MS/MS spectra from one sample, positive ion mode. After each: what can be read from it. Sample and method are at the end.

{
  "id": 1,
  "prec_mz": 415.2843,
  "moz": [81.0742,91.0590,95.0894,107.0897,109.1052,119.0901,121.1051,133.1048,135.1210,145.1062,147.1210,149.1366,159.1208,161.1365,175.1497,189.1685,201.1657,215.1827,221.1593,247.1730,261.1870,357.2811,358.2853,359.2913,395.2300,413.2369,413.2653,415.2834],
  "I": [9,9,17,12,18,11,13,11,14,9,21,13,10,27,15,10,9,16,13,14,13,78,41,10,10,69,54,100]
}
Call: Ion formula C24H40NaO4+; adduct and structure open. A better scan would help confirm this. Retention 372 s.

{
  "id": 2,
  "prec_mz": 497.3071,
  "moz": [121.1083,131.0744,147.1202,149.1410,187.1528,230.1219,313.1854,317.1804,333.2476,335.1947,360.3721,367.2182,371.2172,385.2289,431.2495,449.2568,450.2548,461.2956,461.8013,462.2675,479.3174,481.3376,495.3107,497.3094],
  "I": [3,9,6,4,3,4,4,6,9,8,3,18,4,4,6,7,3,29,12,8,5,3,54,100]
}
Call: Neutral losses: H2O + NH3 to 462.2675. No formula scored well. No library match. Retention 381 s.

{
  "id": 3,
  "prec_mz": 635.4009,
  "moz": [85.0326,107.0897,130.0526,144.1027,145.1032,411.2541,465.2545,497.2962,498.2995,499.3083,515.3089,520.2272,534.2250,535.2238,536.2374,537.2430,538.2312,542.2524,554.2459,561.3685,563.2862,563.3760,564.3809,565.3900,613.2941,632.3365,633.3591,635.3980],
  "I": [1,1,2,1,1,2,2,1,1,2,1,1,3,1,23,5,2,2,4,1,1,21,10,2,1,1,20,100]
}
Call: Ion formula probably C30H60NaO12+. Another ion of the same compound would help confirm this. Retention 359 s.

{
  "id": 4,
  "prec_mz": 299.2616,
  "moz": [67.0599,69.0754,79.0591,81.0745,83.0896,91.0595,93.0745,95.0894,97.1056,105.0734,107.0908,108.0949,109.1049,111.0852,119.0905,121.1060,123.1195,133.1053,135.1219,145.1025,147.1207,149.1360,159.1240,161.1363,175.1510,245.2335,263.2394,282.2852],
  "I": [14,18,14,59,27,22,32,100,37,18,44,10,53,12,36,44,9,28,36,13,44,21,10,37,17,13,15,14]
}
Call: Ion formula C18H35O3+; adduct and structure open. A better scan would help confirm this. Much of the strong signal is not assigned to this ion. Retention 404 s.

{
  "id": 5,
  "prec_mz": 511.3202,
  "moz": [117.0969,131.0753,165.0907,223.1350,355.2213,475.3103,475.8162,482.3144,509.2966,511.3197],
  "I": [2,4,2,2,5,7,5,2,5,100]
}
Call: Ion formula probably C26H49NaO6P+. Another ion of the same compound would help confirm this. Retention 411 s.

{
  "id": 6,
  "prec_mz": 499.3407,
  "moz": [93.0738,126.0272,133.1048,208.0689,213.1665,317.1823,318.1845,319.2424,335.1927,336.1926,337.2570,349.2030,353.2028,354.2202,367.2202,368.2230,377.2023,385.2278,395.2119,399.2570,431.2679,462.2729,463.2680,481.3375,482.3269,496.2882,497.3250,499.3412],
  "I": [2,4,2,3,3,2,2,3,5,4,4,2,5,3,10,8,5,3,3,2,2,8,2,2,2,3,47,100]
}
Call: Ion formula probably C29H48NaO5+. A better scan would help confirm this. Retention 359 s.

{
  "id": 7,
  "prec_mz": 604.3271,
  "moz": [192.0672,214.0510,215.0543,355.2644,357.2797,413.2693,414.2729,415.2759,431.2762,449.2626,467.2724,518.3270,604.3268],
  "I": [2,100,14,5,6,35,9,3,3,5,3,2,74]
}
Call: Ion formula probably C34H47NNaO7+. Confidence 0.64. Retention 378 s.
Candidates for C34H47NO7 [M+Na]+, with the chance of each: CC(CCC(=O)O)C1CCC2C3C(O)CC4CC(OC(=O)CC5C(=O)Nc6ccccc65)CCC4(C)C3CC(O)C12C (in silico): 0.23; none of these: 0.77
Peaks: 604.3268: precursor; 214.0510: C12H8NO3+

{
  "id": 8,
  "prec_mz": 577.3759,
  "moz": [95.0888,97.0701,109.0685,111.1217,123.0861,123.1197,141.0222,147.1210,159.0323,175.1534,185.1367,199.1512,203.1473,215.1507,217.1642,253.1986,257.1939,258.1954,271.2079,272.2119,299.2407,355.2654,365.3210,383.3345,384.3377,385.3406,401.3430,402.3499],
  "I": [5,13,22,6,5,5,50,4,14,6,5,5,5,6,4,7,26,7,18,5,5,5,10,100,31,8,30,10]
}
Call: Ion C33H53O8+, likely [M+H]+ of C33H52O8; structure open. Likely class: Steroids and steroid derivatives. Confidence 0.86. Retention 391 s.
Peaks: 401.3430: C27H45O2+; 383.3345: C27H43O+; 365.3210: C27H41+; 355.2654: C24H35O2+; 299.2407: C21H31O+; 271.2079: C19H27O+; 257.1939: C18H25O+; 253.1986: C19H25+; 199.1512: C15H19+

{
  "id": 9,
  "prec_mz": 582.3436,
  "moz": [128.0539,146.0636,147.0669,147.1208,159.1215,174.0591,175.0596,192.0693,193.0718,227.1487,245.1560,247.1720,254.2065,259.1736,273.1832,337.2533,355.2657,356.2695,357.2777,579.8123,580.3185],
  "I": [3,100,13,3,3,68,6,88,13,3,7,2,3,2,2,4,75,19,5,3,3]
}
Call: Ion formula C34H48NO7+; adduct and structure open. A better scan would help confirm this. Much of the strong signal is not assigned to this ion. Retention 375 s.

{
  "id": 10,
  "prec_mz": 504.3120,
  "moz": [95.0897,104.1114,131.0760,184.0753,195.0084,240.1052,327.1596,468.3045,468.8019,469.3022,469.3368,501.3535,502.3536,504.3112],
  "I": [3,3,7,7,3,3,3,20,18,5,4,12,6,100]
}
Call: Ion formula probably C25H47NO7P+. Possibly formed in the source. Retention 396 s.

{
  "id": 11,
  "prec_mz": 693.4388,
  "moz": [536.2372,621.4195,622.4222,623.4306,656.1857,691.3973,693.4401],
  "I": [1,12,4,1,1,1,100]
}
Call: Ion formula probably C33H66NaO13+. Another ion of the same compound would help confirm this. Confidence 0.59. Retention 361 s.

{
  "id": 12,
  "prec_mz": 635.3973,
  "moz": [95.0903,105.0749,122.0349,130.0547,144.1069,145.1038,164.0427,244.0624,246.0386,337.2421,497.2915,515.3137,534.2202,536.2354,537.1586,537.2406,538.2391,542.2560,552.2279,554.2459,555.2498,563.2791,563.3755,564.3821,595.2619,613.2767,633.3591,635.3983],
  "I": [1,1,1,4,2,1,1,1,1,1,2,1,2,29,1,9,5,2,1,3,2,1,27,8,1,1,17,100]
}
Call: Ion formula probably C30H60NaO12+. Another ion of the same compound would help confirm this. Retention 360 s.

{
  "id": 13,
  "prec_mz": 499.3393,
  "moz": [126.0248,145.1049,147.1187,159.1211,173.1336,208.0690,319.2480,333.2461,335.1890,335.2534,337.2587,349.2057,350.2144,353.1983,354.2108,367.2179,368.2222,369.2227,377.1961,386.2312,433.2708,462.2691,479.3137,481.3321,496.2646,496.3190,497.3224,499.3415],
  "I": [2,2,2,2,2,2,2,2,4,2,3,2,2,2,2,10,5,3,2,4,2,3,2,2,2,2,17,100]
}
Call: Ion formula probably C29H48NaO5+. A better scan would help confirm this. Retention 355 s.

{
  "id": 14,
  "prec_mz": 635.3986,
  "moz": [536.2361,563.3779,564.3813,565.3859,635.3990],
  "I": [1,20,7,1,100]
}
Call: Ion C30H60NaO12+, likely [M+Na]+ of C30H60O12; structure open. Another ion of the same compound would help confirm this. Confidence 0.74. Retention 348 s.

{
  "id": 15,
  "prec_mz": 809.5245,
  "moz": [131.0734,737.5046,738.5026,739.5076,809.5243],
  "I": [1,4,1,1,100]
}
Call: Ion C39H78NaO15+, likely [M+Na]+ of C39H78O15; structure open. Another ion of the same compound would help confirm this. Confidence 0.70. Retention 397 s.

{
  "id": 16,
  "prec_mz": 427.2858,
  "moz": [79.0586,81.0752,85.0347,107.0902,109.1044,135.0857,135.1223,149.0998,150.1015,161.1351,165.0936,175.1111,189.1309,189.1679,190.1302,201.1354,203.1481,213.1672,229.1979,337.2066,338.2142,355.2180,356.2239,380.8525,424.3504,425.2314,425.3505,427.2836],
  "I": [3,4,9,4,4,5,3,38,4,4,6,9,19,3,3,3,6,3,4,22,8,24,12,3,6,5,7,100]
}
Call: Ion formula probably C25H40NaO4+. Another ion of the same compound would help confirm this. Much of the strong signal is not assigned to this ion. Retention 405 s.

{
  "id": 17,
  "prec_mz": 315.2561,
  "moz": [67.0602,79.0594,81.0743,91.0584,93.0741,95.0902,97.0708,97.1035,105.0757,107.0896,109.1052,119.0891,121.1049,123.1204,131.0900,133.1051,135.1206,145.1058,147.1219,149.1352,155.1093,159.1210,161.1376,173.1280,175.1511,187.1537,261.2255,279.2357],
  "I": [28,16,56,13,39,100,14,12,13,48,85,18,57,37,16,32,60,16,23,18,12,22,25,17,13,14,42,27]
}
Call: Ion C18H35O4+, likely [M+H]+ of C18H34O4; structure open. Much of the strong signal is not assigned to this ion. Retention 347 s.

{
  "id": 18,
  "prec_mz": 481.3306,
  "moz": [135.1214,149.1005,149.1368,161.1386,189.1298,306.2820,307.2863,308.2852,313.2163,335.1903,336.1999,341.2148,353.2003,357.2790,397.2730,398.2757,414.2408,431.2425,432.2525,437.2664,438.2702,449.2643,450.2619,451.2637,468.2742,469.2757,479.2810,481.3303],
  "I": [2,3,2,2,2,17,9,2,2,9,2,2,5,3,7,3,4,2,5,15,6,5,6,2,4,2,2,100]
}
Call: Candidate ion formulas, none certain: C26H45N2O6+, score 0.08. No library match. Retention 374 s.

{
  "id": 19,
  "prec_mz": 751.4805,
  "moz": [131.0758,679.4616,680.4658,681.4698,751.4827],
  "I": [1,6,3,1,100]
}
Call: Ion formula probably C36H72NaO14+. Another ion of the same compound would help confirm this. Confidence 0.72. Retention 379 s.

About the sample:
MS platform: impact
Method: LC-MS C18 positive ESI, maXis Impact
Run type: pooled QC
